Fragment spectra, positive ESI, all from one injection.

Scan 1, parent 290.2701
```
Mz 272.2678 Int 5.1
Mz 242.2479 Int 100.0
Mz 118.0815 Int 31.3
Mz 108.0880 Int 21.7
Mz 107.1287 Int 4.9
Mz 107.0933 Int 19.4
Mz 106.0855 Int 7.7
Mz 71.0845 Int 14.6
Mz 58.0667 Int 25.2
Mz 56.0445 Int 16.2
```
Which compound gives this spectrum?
[M+H]+ of C16H35NO3; a weak lead is N,N-bis(2-hydroxyethyl)dodecan-1-amine oxide, CCCCCCCCCCCC[N+]([O-])(CCO)CCO or something close to it. Class: Organonitrogen compounds. This scan alone may not settle the call. Estimated probability 0.56. Eluted at 25.0 min.
Fragment ions: 242.2479 = C15H32NO+ (CH4O2 lost); 106.0855 = C4H12NO2+; 71.0845 = C5H11+
Ranked candidates for C16H35NO3 [M+H]+: N,N-bis(2-hydroxyethyl)dodecan-1-amine oxide, CCCCCCCCCCCC[N+]([O-])(CCO)CCO 0.56; not listed 0.44

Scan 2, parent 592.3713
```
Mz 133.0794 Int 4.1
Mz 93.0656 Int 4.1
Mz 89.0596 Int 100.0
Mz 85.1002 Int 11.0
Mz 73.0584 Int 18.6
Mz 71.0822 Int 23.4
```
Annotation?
[M+NH4]+ of C26H54O11S; a weak lead is CCCCCCCCCCCCOCCOCCOCCOCCOCCOCCOCCOS(=O)(=O)O or something close to it. Estimated probability 0.69. Eluted at 26.1 min.
Fragment ions: 89.0596 = C4H9O2+; 85.1002 = C6H13+
Ranked candidates for C26H54O11S [M+NH4]+: CCCCCCCCCCCCOCCOCCOCCOCCOCCOCCOCCOS(=O)(=O)O 0.69; not listed 0.31

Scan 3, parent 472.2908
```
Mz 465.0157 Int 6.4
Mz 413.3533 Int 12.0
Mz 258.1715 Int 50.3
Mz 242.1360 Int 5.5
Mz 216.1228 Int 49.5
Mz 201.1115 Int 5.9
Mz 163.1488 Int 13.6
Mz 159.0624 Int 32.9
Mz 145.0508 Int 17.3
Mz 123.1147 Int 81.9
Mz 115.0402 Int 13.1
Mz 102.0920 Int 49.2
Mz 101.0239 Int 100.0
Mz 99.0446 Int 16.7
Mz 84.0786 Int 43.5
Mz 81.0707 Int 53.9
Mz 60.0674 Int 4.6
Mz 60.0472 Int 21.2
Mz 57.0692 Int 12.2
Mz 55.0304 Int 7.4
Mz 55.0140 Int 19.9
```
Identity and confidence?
Small ions: 102.0920 C5H12NO+, 99.0446 C5H7O2+, 57.0692 C4H9+. Formula: undetermined. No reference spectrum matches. Eluted at 20.3 min.

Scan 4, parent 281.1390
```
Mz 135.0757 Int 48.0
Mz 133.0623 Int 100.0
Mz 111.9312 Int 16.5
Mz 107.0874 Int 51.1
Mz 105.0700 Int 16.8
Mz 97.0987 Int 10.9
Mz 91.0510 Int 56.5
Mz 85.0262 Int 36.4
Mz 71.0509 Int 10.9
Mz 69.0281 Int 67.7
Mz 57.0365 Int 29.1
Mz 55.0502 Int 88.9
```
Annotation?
Tentative composition C15H21O5+. Some main peaks are unassigned, so the spectrum may be mixed. Eluted at 26.3 min.

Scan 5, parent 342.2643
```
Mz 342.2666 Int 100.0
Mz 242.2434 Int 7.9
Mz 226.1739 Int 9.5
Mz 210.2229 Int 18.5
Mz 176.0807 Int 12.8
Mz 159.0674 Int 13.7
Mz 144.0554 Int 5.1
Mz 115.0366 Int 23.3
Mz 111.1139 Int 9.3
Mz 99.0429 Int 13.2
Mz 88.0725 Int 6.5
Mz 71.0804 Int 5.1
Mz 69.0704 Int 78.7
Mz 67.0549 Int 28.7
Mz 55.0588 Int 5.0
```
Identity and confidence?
Candidate ion formulas, none certain: C19H36NO4+ (45% of fragment height). Assuming C19H36NO4+: assigned ions: 99.0429 C5H7O2+, 69.0704 C5H9+, 67.0549 C5H7+. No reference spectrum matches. Eluted at 19.3 min.

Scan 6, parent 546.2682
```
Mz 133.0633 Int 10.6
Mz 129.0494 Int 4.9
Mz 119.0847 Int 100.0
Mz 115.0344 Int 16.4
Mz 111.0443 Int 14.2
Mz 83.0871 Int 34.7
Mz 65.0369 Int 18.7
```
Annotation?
Small ions: 119.0847 C9H11+, 111.0443 C6H7O2+. Formula: undetermined. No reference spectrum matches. Eluted at 26.7 min.

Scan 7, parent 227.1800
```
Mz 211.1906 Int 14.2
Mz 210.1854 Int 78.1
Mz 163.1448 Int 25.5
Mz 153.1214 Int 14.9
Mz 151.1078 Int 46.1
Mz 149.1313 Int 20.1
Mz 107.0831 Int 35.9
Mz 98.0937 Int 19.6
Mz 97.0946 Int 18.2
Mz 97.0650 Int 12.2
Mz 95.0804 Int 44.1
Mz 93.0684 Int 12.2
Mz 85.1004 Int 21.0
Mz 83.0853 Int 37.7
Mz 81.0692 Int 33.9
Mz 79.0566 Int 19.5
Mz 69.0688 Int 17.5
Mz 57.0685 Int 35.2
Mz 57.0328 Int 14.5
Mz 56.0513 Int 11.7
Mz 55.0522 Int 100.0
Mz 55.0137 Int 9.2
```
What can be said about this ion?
Neutral losses: C6H6 to 149.1313. Small ions: 149.1313 C11H17+, 83.0853 C6H11+, 81.0692 C6H9+, 69.0688 C5H9+, 57.0685 C4H9+. Formula: undetermined. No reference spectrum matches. Eluted at 25.3 min.

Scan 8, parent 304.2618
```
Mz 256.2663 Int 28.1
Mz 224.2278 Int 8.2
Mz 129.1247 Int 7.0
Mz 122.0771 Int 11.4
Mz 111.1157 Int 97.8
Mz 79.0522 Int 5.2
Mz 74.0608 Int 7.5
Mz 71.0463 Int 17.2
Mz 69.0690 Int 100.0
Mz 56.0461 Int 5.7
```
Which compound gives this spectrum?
Small ions: 111.1157 C8H15+, 74.0608 C3H8NO+, 69.0690 C5H9+. Candidate ion formulas, none certain: C20H34NO+ (50% of fragment height). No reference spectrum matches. Eluted at 27.7 min.

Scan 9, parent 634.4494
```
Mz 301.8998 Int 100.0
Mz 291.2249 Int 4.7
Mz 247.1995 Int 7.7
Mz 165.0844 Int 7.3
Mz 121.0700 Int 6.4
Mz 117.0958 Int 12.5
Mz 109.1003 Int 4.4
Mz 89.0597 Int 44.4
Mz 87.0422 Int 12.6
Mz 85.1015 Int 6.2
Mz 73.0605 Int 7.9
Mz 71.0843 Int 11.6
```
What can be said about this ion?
Tentative composition C33H64NO10+. Some main peaks are unassigned, so the spectrum may be mixed. Eluted at 27.4 min.

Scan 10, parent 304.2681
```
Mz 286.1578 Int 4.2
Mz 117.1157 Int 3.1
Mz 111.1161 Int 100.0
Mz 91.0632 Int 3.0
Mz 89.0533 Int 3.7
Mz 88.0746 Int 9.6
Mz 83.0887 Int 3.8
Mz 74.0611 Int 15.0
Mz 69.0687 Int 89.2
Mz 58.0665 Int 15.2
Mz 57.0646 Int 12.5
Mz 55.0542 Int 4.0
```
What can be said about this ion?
Small ions: 88.0746 C4H10NO+, 69.0687 C5H9+. Formula: undetermined. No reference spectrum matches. Eluted at 27.7 min.

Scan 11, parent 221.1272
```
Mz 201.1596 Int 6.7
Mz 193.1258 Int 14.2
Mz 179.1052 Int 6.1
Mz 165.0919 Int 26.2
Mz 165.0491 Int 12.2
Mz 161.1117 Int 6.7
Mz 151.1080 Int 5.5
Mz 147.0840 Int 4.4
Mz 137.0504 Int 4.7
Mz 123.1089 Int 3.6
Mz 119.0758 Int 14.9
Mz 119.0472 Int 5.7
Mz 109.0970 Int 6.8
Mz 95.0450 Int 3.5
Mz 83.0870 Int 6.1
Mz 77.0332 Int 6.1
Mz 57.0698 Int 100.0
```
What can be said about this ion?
Small ions: 57.0698 C4H9+. Candidate ion formulas, none certain: C12H17N2O2+ (28% of fragment height). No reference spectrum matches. Eluted at 26.5 min.

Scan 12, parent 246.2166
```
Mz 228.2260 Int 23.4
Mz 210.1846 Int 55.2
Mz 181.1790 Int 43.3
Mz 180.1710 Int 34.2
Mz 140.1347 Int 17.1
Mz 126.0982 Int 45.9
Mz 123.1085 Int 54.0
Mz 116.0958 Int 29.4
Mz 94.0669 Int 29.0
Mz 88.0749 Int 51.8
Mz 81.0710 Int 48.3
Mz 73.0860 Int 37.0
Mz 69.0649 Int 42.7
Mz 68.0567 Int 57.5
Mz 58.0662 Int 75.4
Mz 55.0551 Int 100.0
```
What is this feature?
Small ions: 88.0749 C4H10NO+, 55.0551 C4H7+. Formula: undetermined. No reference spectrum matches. Eluted at 20.5 min.

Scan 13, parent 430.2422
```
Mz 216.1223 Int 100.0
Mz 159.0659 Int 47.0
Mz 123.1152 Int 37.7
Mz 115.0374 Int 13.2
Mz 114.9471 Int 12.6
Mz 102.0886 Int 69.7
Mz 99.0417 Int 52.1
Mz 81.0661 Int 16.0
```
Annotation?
Likely COC(=O)CCC(=O)OCCN1C(C)(C)CC(OC(=O)CCC(=O)OC)CC1(C)C (C21H35NO8, [M+H]+). Estimated probability 0.75. Eluted at 13.2 min.
Fragment ions: 216.1223 = C10H18NO4+; 159.0659 = C10H9NO+•; 123.1152 = C9H15+; 115.0374 = C5H7O3+
Ranked candidates for C21H35NO8 [M+H]+: COC(=O)CCC(=O)OCCN1C(C)(C)CC(OC(=O)CCC(=O)OC)CC1(C)C 0.75; not listed 0.25

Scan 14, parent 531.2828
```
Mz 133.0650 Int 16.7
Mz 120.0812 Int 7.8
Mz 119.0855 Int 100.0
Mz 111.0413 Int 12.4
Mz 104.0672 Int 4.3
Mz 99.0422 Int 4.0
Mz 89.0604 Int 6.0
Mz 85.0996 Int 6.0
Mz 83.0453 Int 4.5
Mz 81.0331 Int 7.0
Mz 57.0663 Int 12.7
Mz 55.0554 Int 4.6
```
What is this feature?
Small ions: 120.0812 C8H10N+, 119.0855 C9H11+, 89.0604 C4H9O2+, 85.0996 C6H13+. Formula: undetermined. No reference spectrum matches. Eluted at 26.1 min.

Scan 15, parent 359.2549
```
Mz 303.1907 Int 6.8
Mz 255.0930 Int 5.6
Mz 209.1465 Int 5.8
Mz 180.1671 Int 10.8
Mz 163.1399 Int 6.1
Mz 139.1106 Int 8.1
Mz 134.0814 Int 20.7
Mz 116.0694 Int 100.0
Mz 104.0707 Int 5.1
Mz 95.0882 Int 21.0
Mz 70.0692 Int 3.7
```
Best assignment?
Tentative composition C18H35N2O5+. Estimated probability 0.90. Eluted at 19.4 min.
Fragment ions: 303.1907 = C14H27N2O5+ (C4H8 lost); 139.1106 = C9H15O+; 134.0814 = C5H12NO3+; 116.0694 = C5H10NO2+; 104.0707 = C4H10NO2+

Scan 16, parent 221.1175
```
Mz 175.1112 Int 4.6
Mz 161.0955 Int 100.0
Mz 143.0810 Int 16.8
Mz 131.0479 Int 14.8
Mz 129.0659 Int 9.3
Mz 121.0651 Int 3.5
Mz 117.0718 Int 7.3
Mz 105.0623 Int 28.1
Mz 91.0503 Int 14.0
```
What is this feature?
C13H17O3+; most likely C13H16O3 as [M+H]+. No structure assigned. Estimated probability 0.85. Eluted at 27.1 min.
Fragment ions: 175.1112 = C12H15O+ (CH2O2 lost); 161.0955 = C11H13O+ (C2H4O2 lost); 131.0479 = C9H7O+ (C4H10O2 lost)
Ranked candidates for C13H16O3 [M+H]+: COC(=O)C1CCc2cccc(OC)c2C1 0.09; (6-methoxy-1,2,3,4-tetrahydronaphthalen-1-yl) acetate, COc1ccc2c(c1)CCCC2OC(C)=O 0.04; not listed 0.87

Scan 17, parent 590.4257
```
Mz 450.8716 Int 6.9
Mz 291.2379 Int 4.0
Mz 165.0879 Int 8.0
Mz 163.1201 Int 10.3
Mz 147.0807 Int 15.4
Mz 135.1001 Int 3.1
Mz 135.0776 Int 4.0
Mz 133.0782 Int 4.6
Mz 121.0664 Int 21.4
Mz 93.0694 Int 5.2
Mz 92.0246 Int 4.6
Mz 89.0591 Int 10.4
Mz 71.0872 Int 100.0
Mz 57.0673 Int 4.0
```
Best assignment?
Small ions: 93.0694 C7H9+, 89.0591 C4H9O2+. Formula: undetermined. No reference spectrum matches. Eluted at 27.4 min.

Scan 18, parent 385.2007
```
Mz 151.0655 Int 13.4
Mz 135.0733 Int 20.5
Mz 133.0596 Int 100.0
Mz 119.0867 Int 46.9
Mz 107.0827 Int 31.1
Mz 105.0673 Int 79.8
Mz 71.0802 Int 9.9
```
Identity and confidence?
Tentative composition C23H29O5+. Some main peaks are unassigned, so the spectrum may be mixed. Eluted at 26.7 min.

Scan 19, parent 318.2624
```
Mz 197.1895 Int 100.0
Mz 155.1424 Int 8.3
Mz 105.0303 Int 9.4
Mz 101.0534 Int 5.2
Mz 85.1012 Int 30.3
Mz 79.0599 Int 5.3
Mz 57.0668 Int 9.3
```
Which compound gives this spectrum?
Small ions: 85.1012 C6H13+. Candidate ion formulas, none certain: C17H36NO4+ (63% of fragment height). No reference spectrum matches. Eluted at 23.5 min.

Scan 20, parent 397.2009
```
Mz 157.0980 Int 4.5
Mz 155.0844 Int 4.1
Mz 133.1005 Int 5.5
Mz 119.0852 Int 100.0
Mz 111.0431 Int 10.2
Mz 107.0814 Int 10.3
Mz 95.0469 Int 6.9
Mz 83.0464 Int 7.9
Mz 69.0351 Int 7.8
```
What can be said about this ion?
Composition C24H29O5+; not identified further. This scan alone may not settle the call. Estimated probability 0.96. Eluted at 25.5 min.
Fragment ions: 155.0844 = C12H11+; 133.1005 = C10H13+; 119.0852 = C9H11+; 111.0431 = C6H7O2+

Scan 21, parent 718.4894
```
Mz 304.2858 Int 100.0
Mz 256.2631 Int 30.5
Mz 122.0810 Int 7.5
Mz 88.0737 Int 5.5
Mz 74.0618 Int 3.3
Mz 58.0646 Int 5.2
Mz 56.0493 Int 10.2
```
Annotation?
Small ions: 122.0810 C4H12NO3+, 58.0646 C3H8N+, 56.0493 C3H6N+. Formula: undetermined. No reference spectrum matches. Eluted at 25.7 min.

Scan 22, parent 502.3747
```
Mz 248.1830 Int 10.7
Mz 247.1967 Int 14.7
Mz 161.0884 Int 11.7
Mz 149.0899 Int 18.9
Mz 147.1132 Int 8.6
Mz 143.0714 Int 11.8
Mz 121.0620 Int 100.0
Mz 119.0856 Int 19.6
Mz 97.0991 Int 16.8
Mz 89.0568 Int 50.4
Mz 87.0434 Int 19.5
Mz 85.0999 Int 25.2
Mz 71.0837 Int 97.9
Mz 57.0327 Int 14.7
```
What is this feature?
Small ions: 119.0856 C9H11+, 87.0434 C4H7O2+, 85.0999 C6H13+, 57.0327 C3H5O+. Formula: undetermined. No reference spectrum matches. Eluted at 27.5 min.

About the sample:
Organism: Vibrio cholerae
Mass spectrometer: 6530A Q-TOF LC/MS
Medium: Lysogeny Broth
Strain: O1 El Tor A1552 smooth variant
Project: Vibrio cholerae in planktonic and biofilm growth modes exposed to Ag nanoparticles
Accession: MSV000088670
